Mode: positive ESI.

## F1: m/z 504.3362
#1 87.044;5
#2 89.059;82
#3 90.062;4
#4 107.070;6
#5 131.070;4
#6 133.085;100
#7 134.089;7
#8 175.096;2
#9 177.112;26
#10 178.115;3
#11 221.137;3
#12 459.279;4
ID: Tentatively CCOCCOCCOCCOCCOCCOCCOCCOCCOCCOCCO (C22H46O11, [M+NH4]+). Confidence 0.64. Eluted at 3.6 min.
Peaks:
- 177.112 C8H17O4+
- 133.085 C6H13O3+
- 107.070 C4H11O3+
- 89.059 C4H9O2+
- 87.044 C4H7O2+
Structure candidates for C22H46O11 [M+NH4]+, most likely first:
- CCOCCOCCOCCOCCOCCOCCOCCOCCOCCOCCO (0.64)
- OCCOCCOCCOCCOCCCCOCCOCCOCCOCCOCCO (0.03)
- not listed (0.33)

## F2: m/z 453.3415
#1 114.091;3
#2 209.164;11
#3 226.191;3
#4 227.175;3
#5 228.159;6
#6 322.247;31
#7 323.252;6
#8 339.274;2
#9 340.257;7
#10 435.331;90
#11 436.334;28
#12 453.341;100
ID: Tentatively O=C1CCCCCNC(=O)CCCCCNC(=O)CCCCCNC(=O)CCCCCN1 (C24H44N4O4, [M+H]+). Confidence 0.65. Eluted at 3.9 min.
Peaks:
- 453.341 C24H45N4O4+ precursor
- 435.331 C24H43N4O3+
- 340.257 C18H34N3O3+
- 322.247 C18H32N3O2+
- 228.159 C12H22NO3+
- 209.164 C12H21N2O+
Structure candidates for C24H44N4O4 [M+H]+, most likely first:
- O=C1CCCCCNC(=O)CCCCCNC(=O)CCCCCNC(=O)CCCCCN1 (0.65)
- not listed (0.35)

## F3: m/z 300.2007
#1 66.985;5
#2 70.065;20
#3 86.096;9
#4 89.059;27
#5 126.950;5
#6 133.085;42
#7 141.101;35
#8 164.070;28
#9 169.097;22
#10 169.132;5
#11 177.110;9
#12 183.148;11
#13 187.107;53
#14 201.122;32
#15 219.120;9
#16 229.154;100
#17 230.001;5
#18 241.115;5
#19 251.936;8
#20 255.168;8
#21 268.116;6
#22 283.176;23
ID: Tentative composition C12H30NO7+. This scan alone may not settle the call. Eluted at 2.4 min.

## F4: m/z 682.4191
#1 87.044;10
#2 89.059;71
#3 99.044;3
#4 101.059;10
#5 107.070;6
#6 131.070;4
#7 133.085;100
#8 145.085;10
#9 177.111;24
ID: Ion C29H64NO16+, likely [M+NH4]+ of C29H60O16; structure open. Confidence 0.79. Eluted at 4.0 min.
Peaks:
- 177.111 C8H17O4+
- 145.085 C7H13O3+
- 133.085 C6H13O3+
- 131.070 C6H11O3+
- 107.070 C4H11O3+
- 101.059 C5H9O2+
- 89.059 C4H9O2+
- 87.044 C4H7O2+
Structure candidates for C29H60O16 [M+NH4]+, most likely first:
- OCCOCCOCCOCCOCCOCCOCCOCC(O)COCCOCCOCCOCCOCCOCCO (in silico) (0.09)
- COC(O)COCCOCCOCCOCCOCCOCCOCCOCCOCCOCCOCCOCCOCCO (0.05)
- OCCOCCOCCOCCOCCOCCOCC(O)CC(O)COCCOCCOCCOCCOCCOCCO (in silico) (0.03)
- not listed (0.83)

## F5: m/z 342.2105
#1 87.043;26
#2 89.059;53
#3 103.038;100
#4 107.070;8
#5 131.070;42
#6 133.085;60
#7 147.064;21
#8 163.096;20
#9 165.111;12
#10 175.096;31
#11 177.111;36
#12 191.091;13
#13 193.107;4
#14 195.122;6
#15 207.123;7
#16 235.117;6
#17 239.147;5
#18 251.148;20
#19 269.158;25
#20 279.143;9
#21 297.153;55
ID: Tentatively CCOC(=O)COCCOCCOCCOCCOCCO or a related isomer (C14H28O8, [M+NH4]+). Confidence 0.51. Eluted at 2.7 min.
Peaks:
- 297.153 C12H25O8+
- 279.143 C12H23O7+
- 269.158 C11H25O7+
- 251.148 C11H23O6+
- 239.147 C10H23O6+
- 207.123 C9H19O5+
- 195.122 C8H19O5+
- 177.111 C8H17O4+
- 175.096 C8H15O4+
- 165.111 C7H17O4+
- 163.096 C7H15O4+
- 147.064 C6H11O4+
- 133.085 C6H13O3+
- 131.070 C6H11O3+
- 107.070 C4H11O3+
- 103.038 C4H7O3+
- 89.059 C4H9O2+
- 87.043 C4H7O2+
Structure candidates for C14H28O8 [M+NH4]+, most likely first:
- CCOC(=O)COCCOCCOCCOCCOCCO (0.42)
- not listed (0.58)

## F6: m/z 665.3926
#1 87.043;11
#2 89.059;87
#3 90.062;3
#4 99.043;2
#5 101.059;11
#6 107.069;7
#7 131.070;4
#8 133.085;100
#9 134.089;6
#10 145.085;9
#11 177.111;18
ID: Tentative composition C29H61O16+. Confidence 0.56. Eluted at 4.0 min.
Peaks:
- 177.111 C8H17O4+
- 145.085 C7H13O3+
- 133.085 C6H13O3+
- 131.070 C6H11O3+
- 107.069 C4H11O3+
- 101.059 C5H9O2+
- 89.059 C4H9O2+
- 87.043 C4H7O2+
Structure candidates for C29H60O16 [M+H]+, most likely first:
- OCCOCCOCCOCCOCCOCCOCCOCC(O)COCCOCCOCCOCCOCCOCCO (in silico) (0.05)
- OCCOCCOCCOCCOCCOCCOCCOCCOCCOCCOCCOCCOCCOCC(O)CO (in silico) (0.03)
- OCCOCCOCCOCCOCCOCCOCCOCOCCOCCOCCOCCOCCOCCOCCO (in silico) (0.03)
- not listed (0.89)

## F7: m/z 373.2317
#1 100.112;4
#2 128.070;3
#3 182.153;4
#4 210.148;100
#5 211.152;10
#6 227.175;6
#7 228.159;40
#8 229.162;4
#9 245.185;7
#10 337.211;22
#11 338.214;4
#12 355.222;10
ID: [M+H]+ of C18H32N2O6, probably O=C(O)CCCCC(=O)NCCCCCCNC(=O)CCCCC(=O)O. Confidence 0.73. Eluted at 3.9 min.
Peaks:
- 355.222 C18H31N2O5+
- 337.211 C18H29N2O4+
- 245.185 C12H25N2O3+ (piece *NCCCCCCNC(=O)CCCCC(=O)O)
- 228.159 C12H22NO3+ (piece *CCCCCCNC(=O)CCCCC(=O)O)
- 227.175 C12H23N2O2+
- 210.148 C12H20NO2+
Structure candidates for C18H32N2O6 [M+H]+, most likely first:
- O=C(O)CCCCC(=O)NCCCCCCNC(=O)CCCCC(=O)O (0.73)
- not listed (0.27)

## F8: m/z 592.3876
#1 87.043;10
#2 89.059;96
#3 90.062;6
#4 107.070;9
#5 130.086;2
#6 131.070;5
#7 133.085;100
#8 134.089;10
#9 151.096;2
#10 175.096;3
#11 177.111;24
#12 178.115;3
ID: Ion C26H58NO13+, likely [M+NH4]+ of C26H54O13; structure open. Confidence 0.77. Eluted at 4.0 min.
Peaks:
- 177.111 C8H17O4+
- 133.085 C6H13O3+
- 131.070 C6H11O3+
- 107.070 C4H11O3+
- 89.059 C4H9O2+
- 87.043 C4H7O2+
Structure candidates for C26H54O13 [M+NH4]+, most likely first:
- CCOCCOCCOCCOCCOCCOCCOCCOCCOCCOCCOCCOCCO (0.43)
- OCCOCCOCCOCCOCCOCCCCOCCOCCOCCOCCOCCOCCO (0.05)
- not listed (0.52)

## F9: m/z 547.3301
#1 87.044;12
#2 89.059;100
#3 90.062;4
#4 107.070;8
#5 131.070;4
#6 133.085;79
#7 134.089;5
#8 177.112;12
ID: [M+H]+ of C24H50O13, probably dodecaethylene glycol, OCCOCCOCCOCCOCCOCCOCCOCCOCCOCCOCCOCCO. Likely class: Organooxygen compounds. Confidence 0.84. Eluted at 4.0 min.
Peaks:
- 177.112 C8H17O4+ (piece *CCOCCOCCOCCO)
- 133.085 C6H13O3+ (piece *CCOCCOCCO)
- 131.070 C6H11O3+
- 107.070 C4H11O3+ (piece *OCCOCCO)
- 89.059 C4H9O2+ (piece *CCOCCO)
- 87.044 C4H7O2+
Structure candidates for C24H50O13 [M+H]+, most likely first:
- dodecaethylene glycol, OCCOCCOCCOCCOCCOCCOCCOCCOCCOCCOCCOCCO (0.84)
- not listed (0.16)

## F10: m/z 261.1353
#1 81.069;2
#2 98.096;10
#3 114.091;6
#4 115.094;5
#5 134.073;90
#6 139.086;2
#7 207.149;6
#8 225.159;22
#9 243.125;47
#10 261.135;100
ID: Tentative composition C12H22ClN2O2+. Confidence 0.68. Eluted at 3.2 min.
Peaks:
- 261.135 C12H22ClN2O2+ precursor
- 243.125 C12H20ClN2O+
- 225.159 C12H21N2O2+
- 207.149 C12H19N2O+
- 134.073 C6H13ClN+
- 114.091 C6H12NO+
- 98.096 C6H12N+

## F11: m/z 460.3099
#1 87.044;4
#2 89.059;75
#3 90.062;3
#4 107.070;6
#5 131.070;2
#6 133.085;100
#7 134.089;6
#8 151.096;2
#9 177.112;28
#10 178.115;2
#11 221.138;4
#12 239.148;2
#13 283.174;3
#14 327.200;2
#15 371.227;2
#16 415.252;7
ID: Tentatively PEG-10EO, CCOCCOCCOCCOCCOCCOCCOCCOCCOCCO (C20H42O10, [M+NH4]+). Likely class: Organooxygen compounds. Confidence 0.55. Eluted at 3.4 min.
Peaks:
- 415.252 C18H39O10+
- 221.138 C10H21O5+
- 177.112 C8H17O4+
- 133.085 C6H13O3+
- 107.070 C4H11O3+
- 89.059 C4H9O2+
- 87.044 C4H7O2+
Structure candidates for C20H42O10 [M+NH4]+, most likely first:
- PEG-10EO, CCOCCOCCOCCOCCOCCOCCOCCOCCOCCO (0.55)
- not listed (0.45)

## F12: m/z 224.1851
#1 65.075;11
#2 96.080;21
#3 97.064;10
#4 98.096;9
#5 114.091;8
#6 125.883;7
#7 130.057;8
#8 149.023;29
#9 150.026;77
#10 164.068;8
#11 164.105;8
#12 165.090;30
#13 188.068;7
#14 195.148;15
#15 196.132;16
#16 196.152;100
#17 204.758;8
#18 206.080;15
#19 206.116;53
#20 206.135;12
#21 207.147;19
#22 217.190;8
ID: Formula: undetermined. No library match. Eluted at 2.8 min.

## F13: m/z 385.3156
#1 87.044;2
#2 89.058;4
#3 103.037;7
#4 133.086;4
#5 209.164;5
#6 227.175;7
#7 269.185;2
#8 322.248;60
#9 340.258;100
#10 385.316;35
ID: Neutral losses: C2H7N to 340.258. Formula candidates: C20H41N4O3+, score 0.88. Top candidate: [M+H]+ of C20H40N4O3. If C20H41N4O3+: fragments: 340.258 C18H34N3O3+, 322.248 C18H32N3O2+, 227.175 C12H23N2O2+, 209.164 C12H21N2O+. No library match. Eluted at 3.3 min.

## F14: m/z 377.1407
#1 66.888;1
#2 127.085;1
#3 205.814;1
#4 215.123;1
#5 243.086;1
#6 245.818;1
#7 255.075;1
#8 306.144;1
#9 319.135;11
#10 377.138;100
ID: Tentative composition C14H26NaO10+. Confidence 0.68. Eluted at 3.1 min.
Peaks:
- 377.138 C14H26NaO10+ precursor
- 319.135 C12H24NaO8+
- 243.086 C11H15O6+

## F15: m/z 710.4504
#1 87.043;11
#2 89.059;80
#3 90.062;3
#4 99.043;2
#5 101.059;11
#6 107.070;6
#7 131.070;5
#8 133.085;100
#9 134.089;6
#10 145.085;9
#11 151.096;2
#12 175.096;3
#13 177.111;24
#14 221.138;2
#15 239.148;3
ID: Ion C31H68NO16+, likely [M+NH4]+ of C31H64O16; structure open. Likely class: Organooxygen compounds. Confidence 0.84. Eluted at 4.1 min.
Peaks:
- 177.111 C8H17O4+
- 145.085 C7H13O3+
- 133.085 C6H13O3+
- 131.070 C6H11O3+
- 107.070 C4H11O3+
- 101.059 C5H9O2+
- 89.059 C4H9O2+
- 87.043 C4H7O2+
Structure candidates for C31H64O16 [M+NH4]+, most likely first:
- COCCOCCOCCOCCOCCOCCOCCOCCOCCOCCOCCOCCOCCOCCOCCO (0.15)
- OCCOCCOCCOCCOCCOCCOCCCOCCOCCOCCOCCOCCOCCOCCOCCO (in silico) (0.03)
- CC(COCCOCCOCCOCCOCCOCCOCCO)OCCOCCOCCOCCOCCOCCOCCO (in silico) (0.03)
- OCCOCCOCCOCCOCCOCCOCCOCCCOCCOCCOCCOCCOCCOCCOCCO (in silico) (0.03)
- not listed (0.76)

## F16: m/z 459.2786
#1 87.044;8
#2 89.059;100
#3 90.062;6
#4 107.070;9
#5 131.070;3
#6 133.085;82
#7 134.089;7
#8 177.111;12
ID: [M+H]+ of C20H42O11, probably decaethylene glycol, OCCOCCOCCOCCOCCOCCOCCOCCOCCOCCO. Likely class: Organooxygen compounds. Confidence 0.71. Eluted at 3.7 min.
Peaks:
- 177.111 C8H17O4+ (piece *CCOCCOCCOCCO)
- 133.085 C6H13O3+ (piece *CCOCCOCCO)
- 107.070 C4H11O3+ (piece *OCCOCCO)
- 89.059 C4H9O2+ (piece *CCOCCO)
- 87.044 C4H7O2+
Structure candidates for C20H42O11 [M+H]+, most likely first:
- decaethylene glycol, OCCOCCOCCOCCOCCOCCOCCOCCOCCOCCO (0.71)
- not listed (0.29)

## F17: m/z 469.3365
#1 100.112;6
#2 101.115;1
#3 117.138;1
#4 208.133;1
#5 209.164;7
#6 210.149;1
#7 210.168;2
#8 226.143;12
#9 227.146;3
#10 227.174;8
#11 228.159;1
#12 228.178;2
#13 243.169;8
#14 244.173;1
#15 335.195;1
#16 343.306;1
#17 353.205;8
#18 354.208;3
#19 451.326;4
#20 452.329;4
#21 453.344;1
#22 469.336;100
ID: Ion C24H45N4O5+, likely [M+H]+ of C24H44N4O5; structure open. Confidence 0.84. Eluted at 3.8 min.
Peaks:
- 469.336 C24H45N4O5+ precursor
- 451.326 C24H43N4O4+
- 353.205 C18H29N2O5+
- 243.169 C12H23N2O3+
- 228.159 C12H22NO3+
- 227.174 C12H23N2O2+
- 226.143 C12H20NO3+
- 210.149 C12H20NO2+
- 209.164 C12H21N2O+
- 117.138 C6H17N2+
- 100.112 C6H14N+
Structure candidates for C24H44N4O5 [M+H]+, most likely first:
- O=C1CCCCC(=O)NCCCCCCNC(=O)CC(O)CCC(=O)NCCCCCCN1 (in silico) (0.09)
- O=C1CCCCC(=O)NCCCCCCNC(=O)C(O)CCCC(=O)NCCCCCCN1 (in silico) (0.03)
- O=C1CCCCC(=O)NCCCCC(O)CNC(=O)CCCCC(=O)NCCCCCCN1 (in silico) (0.03)
- not listed (0.85)

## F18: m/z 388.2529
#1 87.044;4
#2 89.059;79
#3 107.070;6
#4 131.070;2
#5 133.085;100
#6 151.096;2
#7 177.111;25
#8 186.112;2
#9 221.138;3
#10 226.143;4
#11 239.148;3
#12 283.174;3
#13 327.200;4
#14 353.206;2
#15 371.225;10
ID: [M+NH4]+ of C16H34O9, probably Octaethylene glycol, OCCOCCOCCOCCOCCOCCOCCOCCO. Likely class: Organooxygen compounds. Confidence 0.89. Eluted at 3.1 min.
Peaks:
- 371.225 C16H35O9+
- 177.111 C8H17O4+ (piece *CCOCCOCCOCCO)
- 133.085 C6H13O3+ (piece *CCOCCOCCO)
- 107.070 C4H11O3+ (piece *OCCOCCO)
- 89.059 C4H9O2+ (piece *CCOCCO)
Structure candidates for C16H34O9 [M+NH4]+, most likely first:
- Octaethylene glycol, OCCOCCOCCOCCOCCOCCOCCOCCO (0.89)
- not listed (0.11)

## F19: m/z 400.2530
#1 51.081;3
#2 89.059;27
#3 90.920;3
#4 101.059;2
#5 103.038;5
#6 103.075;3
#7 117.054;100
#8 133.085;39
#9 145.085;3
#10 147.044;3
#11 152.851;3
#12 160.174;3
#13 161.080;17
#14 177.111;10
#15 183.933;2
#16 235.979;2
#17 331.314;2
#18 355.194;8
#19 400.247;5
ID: Ion C17H38NO9+, likely [M+NH4]+ of C17H34O9; structure open. Likely class: Carboxylic acids and derivatives. Confidence 0.86. Eluted at 3.7 min.
Peaks:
- 355.194 C15H31O9+
- 177.111 C8H17O4+
- 161.080 C7H13O4+
- 133.085 C6H13O3+
- 117.054 C5H9O3+
- 103.038 C4H7O3+
- 89.059 C4H9O2+
Structure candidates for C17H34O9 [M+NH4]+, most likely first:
- CCOCCOCCOCCOCCOCCOCCOCC(=O)OC (0.50)
- CCOC(=O)CCOCCOCCOCCOCCOCCOCCO (0.14)
- not listed (0.36)

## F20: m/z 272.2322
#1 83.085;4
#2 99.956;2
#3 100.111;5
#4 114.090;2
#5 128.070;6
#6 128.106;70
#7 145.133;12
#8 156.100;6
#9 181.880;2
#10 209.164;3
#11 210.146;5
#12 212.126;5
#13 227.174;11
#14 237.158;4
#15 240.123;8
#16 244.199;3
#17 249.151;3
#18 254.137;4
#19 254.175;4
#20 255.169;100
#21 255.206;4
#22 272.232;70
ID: Tentative composition C14H30N3O2+. This spectrum alone may not be enough to confirm it. Eluted at 2.6 min.

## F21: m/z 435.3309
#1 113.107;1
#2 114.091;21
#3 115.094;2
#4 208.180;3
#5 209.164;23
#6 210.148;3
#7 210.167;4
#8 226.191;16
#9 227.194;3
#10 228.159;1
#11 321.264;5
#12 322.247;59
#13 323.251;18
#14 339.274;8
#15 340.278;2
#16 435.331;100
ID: Tentative composition C24H43N4O3+. Confidence 0.57. Eluted at 3.9 min.
Peaks:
- 435.331 C24H43N4O3+ precursor
- 339.274 C18H35N4O2+
- 322.247 C18H32N3O2+
- 321.264 C18H33N4O+
- 226.191 C12H24N3O+
- 210.148 C12H20NO2+
- 209.164 C12H21N2O+
- 208.180 C12H22N3+
- 114.091 C6H12NO+

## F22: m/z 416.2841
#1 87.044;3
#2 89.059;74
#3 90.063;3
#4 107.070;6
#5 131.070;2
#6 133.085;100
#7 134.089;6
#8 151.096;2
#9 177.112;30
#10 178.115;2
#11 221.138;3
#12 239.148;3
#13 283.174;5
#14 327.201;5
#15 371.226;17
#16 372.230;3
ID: Ion C18H42NO9+, likely [M+NH4]+ of C18H38O9; structure open. Confidence 0.84. Eluted at 3.1 min.
Peaks:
- 371.226 C16H35O9+
- 327.201 C14H31O8+
- 283.174 C12H27O7+
- 177.112 C8H17O4+
- 133.085 C6H13O3+
- 107.070 C4H11O3+
- 89.059 C4H9O2+
Structure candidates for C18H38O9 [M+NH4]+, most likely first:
- 3,6,9,12,15,18,21,24-octaoxahexacosan-1-ol, CCOCCOCCOCCOCCOCCOCCOCCOCCO (0.41)
- not listed (0.59)

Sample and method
Source given for the study: environmental samples
Mass spectrometer: LTQ Orbitrap Elite
Run details: material: sea spray aerosol on filter
Data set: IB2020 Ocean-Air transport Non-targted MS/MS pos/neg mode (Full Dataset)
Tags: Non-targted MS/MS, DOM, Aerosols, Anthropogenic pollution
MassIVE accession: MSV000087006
